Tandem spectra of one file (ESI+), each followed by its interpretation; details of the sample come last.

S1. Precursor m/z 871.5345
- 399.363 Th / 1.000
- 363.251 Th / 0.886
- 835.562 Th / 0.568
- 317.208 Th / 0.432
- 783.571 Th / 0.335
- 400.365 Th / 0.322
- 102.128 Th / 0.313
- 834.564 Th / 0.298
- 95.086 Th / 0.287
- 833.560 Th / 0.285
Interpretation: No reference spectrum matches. No confident formula. Mass differences fit HCl to 835.562. Fragments with one fitting formula: 102.128 C6H16N+, 95.086 C7H11+. Observed at 15.3 min.

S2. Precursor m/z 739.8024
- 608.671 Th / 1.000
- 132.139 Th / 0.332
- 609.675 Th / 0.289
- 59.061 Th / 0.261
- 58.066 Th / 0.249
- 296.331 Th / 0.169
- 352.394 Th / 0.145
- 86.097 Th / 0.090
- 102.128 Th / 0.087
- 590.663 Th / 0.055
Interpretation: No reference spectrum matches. No confident formula. Fragments with one fitting formula: 132.139 C7H18NO+, 102.128 C6H16N+, 86.097 C5H12N+, 59.061 C2H7N2+, 58.066 C3H8N+. Observed at 15.4 min.

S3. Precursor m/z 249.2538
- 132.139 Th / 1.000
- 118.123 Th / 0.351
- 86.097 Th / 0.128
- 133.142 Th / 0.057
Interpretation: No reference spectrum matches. No confident formula. Fragments with one fitting formula: 132.139 C7H18NO+, 118.123 C6H16NO+. Observed at 15.4 min.

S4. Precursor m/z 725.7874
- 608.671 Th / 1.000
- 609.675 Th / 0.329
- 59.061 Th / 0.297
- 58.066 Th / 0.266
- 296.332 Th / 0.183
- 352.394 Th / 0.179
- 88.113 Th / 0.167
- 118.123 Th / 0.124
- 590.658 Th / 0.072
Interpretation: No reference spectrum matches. No confident formula. Fragments with one fitting formula: 118.123 C6H16NO+, 88.113 C5H14N+, 59.061 C2H7N2+, 58.066 C3H8N+. Observed at 15.4 min.

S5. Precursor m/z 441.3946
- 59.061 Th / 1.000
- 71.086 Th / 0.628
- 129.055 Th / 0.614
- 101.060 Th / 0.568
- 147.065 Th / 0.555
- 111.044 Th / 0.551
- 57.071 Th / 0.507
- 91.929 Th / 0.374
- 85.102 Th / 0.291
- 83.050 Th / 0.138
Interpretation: Likely formula C27H52O4 ([M+H]+, ion C27H53O4+). Estimated probability 0.89. Observed at 15.4 min.
Peak formulas, by exact mass: 57.071 C4H9+; 71.086 C5H11+; 83.050 C5H7O+; 85.102 C6H13+; 101.060 C5H9O2+; 111.044 C6H7O2+; 129.055 C6H9O3+; 147.065 C6H11O4+
Possible structures for C27H52O4 [M+H]+ (probability): CCCCCCCCCCCCCOC(=O)CCCCC(=O)OCCCCCCCC (in silico): 0.14; something else: 0.86

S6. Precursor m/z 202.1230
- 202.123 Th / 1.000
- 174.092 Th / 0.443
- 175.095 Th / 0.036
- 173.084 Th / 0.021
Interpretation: Tentatively 6-ethoxy-2,4-dimethylquinoline, CCOc1ccc2nc(C)cc(C)c2c1 (C13H15NO, [M+H]+). Class: Quinolines and derivatives. Estimated probability 0.67. Observed at 15.4 min.
Peak formulas, by exact mass: 174.092 C11H12NO+ (loss of C2H4); 202.123 C13H16NO+ precursor
Possible structures for C13H15NO [M+H]+ (probability): 6-ethoxy-2,4-dimethylquinoline, CCOc1ccc2nc(C)cc(C)c2c1: 0.67; something else: 0.33

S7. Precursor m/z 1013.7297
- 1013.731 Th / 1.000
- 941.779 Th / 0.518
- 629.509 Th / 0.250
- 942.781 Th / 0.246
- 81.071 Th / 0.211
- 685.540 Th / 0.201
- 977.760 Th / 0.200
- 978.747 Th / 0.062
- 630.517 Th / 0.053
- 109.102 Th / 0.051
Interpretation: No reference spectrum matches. No confident formula. Mass differences fit HCl to 977.760. Fragments with one fitting formula: 109.102 C8H13+, 81.071 C6H9+. Observed at 15.4 min.

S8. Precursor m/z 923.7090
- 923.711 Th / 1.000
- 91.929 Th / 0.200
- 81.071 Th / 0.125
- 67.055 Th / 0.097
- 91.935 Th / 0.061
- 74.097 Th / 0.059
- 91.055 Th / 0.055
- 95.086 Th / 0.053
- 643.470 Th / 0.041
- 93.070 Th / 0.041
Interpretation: Composition C59H96NaO6+; not identified further. This ion alone may not settle the call. Estimated probability 0.97. Observed at 15.5 min.
Peak formulas, by exact mass: 67.055 C5H7+; 81.071 C6H9+; 91.055 C7H7+; 93.070 C7H9+; 95.086 C7H11+; 643.470 C41H64NaO4+; 923.711 C59H96NaO6+ precursor

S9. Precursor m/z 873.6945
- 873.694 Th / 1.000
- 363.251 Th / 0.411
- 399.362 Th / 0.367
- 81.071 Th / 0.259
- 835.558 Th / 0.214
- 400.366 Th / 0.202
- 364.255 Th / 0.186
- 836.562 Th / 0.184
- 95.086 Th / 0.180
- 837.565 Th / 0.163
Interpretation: Tentative composition C55H94NaO6+. Observed at 15.5 min.
Peak formulas, by exact mass: 81.071 C6H9+; 95.086 C7H11+; 363.251 C20H36NaO4+; 873.694 C55H94NaO6+ precursor

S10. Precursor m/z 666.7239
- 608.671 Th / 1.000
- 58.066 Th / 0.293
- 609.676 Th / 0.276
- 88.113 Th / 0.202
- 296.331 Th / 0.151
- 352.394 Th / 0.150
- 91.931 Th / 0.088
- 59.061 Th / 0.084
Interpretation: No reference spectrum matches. Candidate ion formulas, none certain: C43H92N3O+, score 0.18. Fragments with one fitting formula: 88.113 C5H14N+, 59.061 C2H7N2+, 58.066 C3H8N+. Observed at 15.5 min.

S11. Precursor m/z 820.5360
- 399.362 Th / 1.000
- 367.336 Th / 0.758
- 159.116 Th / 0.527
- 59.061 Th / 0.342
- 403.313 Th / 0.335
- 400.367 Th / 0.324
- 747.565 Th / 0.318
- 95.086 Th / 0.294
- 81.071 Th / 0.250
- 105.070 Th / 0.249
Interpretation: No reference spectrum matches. No confident formula. Fragments with one fitting formula: 105.070 C8H9+, 95.086 C7H11+, 81.071 C6H9+, 59.061 C2H7N2+. Observed at 15.6 min.

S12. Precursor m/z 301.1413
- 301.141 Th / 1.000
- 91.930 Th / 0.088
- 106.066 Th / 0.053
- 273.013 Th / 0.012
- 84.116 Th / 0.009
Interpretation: Tentative composition C16H22NaO4+. A better scan would help confirm this. Observed at 15.6 min.

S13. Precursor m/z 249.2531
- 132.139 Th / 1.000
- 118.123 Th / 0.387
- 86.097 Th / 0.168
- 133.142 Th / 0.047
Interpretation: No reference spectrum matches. No confident formula. Fragments with one fitting formula: 132.139 C7H18NO+, 118.123 C6H16NO+. Observed at 15.6 min.

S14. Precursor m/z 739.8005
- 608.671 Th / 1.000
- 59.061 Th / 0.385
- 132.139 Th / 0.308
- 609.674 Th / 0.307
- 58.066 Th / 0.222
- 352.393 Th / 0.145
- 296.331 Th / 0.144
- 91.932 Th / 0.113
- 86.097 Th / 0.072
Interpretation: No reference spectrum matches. No confident formula. Fragments with one fitting formula: 132.139 C7H18NO+, 86.097 C5H12N+, 59.061 C2H7N2+, 58.066 C3H8N+. Observed at 15.7 min.

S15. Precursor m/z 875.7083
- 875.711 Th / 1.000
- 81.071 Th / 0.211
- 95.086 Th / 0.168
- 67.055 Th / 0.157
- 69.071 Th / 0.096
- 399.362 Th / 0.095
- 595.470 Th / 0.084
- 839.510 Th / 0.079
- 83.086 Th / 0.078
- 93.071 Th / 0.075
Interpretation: Tentative composition C55H96NaO6+. Observed at 15.8 min.
Peak formulas, by exact mass: 67.055 C5H7+; 69.071 C5H9+; 81.071 C6H9+; 83.086 C6H11+; 93.071 C7H9+; 95.086 C7H11+; 595.470 C37H64NaO4+; 875.711 C55H96NaO6+ precursor

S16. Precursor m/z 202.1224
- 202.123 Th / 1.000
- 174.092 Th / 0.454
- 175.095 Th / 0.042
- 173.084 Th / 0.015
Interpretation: Tentatively 6-ethoxy-2,4-dimethylquinoline, CCOc1ccc2nc(C)cc(C)c2c1 (C13H15NO, [M+H]+). Estimated probability 0.66. Observed at 15.8 min.
Peak formulas, by exact mass: 174.092 C11H12NO+ (loss of C2H4); 202.123 C13H16NO+ precursor
Possible structures for C13H15NO [M+H]+ (probability): 6-ethoxy-2,4-dimethylquinoline, CCOc1ccc2nc(C)cc(C)c2c1: 0.66; something else: 0.34

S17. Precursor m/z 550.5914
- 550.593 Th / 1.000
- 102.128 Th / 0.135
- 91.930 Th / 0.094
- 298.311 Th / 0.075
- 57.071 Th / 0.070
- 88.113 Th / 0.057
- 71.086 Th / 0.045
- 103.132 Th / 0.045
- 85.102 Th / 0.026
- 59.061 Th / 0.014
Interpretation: [M+H]+ of C37H75NO; a weak lead is N-octadecylnonadecanamide, CCCCCCCCCCCCCCCCCCNC(=O)CCCCCCCCCCCCCCCCCC or something close to it. A better scan would help confirm this. Estimated probability 0.51. Observed at 15.8 min.
Peak formulas, by exact mass: 57.071 C4H9+; 71.086 C5H11+; 85.102 C6H13+; 88.113 C5H14N+; 102.128 C6H16N+; 298.311 C19H40NO+; 550.593 C37H76NO+ precursor
Possible structures for C37H75NO [M+H]+ (probability): N-octadecylnonadecanamide, CCCCCCCCCCCCCCCCCCNC(=O)CCCCCCCCCCCCCCCCCC: 0.17; N-methyl-N-octadecyloctadecanamide, CCCCCCCCCCCCCCCCCCN(C)C(=O)CCCCCCCCCCCCCCCCC: 0.17; something else: 0.66

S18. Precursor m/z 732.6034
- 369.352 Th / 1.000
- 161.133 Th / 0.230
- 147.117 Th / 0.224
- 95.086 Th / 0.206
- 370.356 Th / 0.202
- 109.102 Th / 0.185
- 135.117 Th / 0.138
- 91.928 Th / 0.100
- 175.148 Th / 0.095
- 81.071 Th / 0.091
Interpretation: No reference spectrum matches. Candidate ion formulas, none certain: C41H82NO9+, score 0.18. Fragments with one fitting formula: 135.117 C10H15+, 109.102 C8H13+, 95.086 C7H11+, 81.071 C6H9+. Observed at 15.9 min.

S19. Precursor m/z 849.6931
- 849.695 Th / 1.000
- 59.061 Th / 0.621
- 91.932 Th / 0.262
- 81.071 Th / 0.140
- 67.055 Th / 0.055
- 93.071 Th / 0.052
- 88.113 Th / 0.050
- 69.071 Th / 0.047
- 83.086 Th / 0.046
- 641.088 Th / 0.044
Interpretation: Tentative composition C53H94NaO6+. A better scan would help confirm this. Observed at 15.9 min.

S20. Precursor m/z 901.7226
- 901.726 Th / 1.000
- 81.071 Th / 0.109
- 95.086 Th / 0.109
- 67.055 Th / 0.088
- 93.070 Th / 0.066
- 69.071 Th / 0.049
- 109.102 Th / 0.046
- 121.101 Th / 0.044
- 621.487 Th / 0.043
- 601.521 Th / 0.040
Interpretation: Tentative composition C57H98NaO6+. Observed at 16.0 min.
Peak formulas, by exact mass: 67.055 C5H7+; 69.071 C5H9+; 81.071 C6H9+; 93.070 C7H9+; 95.086 C7H11+; 109.102 C8H13+; 121.101 C9H13+; 901.726 C57H98NaO6+ precursor

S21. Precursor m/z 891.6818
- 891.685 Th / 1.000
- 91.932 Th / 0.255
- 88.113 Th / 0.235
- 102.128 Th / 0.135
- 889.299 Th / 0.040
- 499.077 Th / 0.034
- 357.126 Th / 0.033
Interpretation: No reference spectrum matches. No confident formula. Fragments with one fitting formula: 102.128 C6H16N+, 88.113 C5H14N+. Observed at 16.0 min.

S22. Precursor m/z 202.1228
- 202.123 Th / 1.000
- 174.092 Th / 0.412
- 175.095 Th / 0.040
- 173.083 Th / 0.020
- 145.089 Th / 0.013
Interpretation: Tentatively 6-ethoxy-2,4-dimethylquinoline, CCOc1ccc2nc(C)cc(C)c2c1 (C13H15NO, [M+H]+). Estimated probability 0.67. Observed at 16.0 min.
Peak formulas, by exact mass: 174.092 C11H12NO+ (loss of C2H4); 202.123 C13H16NO+ precursor
Possible structures for C13H15NO [M+H]+ (probability): 6-ethoxy-2,4-dimethylquinoline, CCOc1ccc2nc(C)cc(C)c2c1: 0.67; something else: 0.33

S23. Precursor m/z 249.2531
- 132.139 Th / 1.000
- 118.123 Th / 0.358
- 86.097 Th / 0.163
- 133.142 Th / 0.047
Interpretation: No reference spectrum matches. No confident formula. Fragments with one fitting formula: 132.139 C7H18NO+, 118.123 C6H16NO+. Observed at 16.0 min.

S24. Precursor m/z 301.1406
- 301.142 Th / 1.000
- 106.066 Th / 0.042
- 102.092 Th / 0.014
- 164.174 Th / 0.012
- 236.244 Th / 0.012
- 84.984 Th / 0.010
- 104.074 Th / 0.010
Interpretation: Tentative composition C16H22NaO4+. A better scan would help confirm this. Observed at 16.0 min.

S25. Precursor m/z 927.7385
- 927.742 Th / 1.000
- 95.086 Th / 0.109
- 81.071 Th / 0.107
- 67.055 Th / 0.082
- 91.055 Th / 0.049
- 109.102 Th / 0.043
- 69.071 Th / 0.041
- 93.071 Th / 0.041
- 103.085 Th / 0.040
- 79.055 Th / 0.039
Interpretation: Tentative composition C59H100NaO6+. Observed at 16.1 min.
Peak formulas, by exact mass: 67.055 C5H7+; 69.071 C5H9+; 79.055 C6H7+; 81.071 C6H9+; 91.055 C7H7+; 93.071 C7H9+; 95.086 C7H11+; 109.102 C8H13+; 927.742 C59H100NaO6+ precursor

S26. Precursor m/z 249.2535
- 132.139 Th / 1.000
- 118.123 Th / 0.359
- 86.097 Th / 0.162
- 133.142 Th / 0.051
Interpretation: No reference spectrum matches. No confident formula. Fragments with one fitting formula: 132.139 C7H18NO+, 118.123 C6H16NO+. Observed at 16.2 min.

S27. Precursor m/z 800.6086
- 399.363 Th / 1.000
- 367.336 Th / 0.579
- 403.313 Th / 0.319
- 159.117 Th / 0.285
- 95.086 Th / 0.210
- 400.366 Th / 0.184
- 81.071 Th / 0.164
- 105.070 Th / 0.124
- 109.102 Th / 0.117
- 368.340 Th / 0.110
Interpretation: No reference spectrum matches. No confident formula. Fragments with one fitting formula: 159.117 C12H15+, 109.102 C8H13+, 105.070 C8H9+, 95.086 C7H11+, 81.071 C6H9+. Observed at 16.2 min.

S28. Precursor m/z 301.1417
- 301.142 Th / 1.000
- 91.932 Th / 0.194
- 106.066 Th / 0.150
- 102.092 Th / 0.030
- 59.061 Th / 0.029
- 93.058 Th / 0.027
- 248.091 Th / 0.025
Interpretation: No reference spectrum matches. No confident formula. Fragments with one fitting formula: 106.066 C7H8N+, 59.061 C2H7N2+. Observed at 16.2 min.

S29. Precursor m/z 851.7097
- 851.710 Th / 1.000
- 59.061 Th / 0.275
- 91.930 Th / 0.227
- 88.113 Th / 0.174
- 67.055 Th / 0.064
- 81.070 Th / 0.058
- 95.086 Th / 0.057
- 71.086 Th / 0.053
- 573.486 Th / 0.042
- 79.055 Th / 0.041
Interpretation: Tentative composition C53H96NaO6+. A better scan would help confirm this. Observed at 16.3 min.

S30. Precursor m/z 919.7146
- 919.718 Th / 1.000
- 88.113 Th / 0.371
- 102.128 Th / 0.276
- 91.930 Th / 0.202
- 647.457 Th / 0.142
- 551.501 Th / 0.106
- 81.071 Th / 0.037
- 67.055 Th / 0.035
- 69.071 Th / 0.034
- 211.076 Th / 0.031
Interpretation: Composition C57H100KO6+; not identified further. This ion alone may not settle the call. Observed at 16.3 min.

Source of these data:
Organism: Homo sapiens
MS platform: Q-Exactive
Preparation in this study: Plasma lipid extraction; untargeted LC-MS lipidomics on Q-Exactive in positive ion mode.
Clinical group: normal control
Material: plasma
Method: positive mode LC-MS, Q-Exactive
Study: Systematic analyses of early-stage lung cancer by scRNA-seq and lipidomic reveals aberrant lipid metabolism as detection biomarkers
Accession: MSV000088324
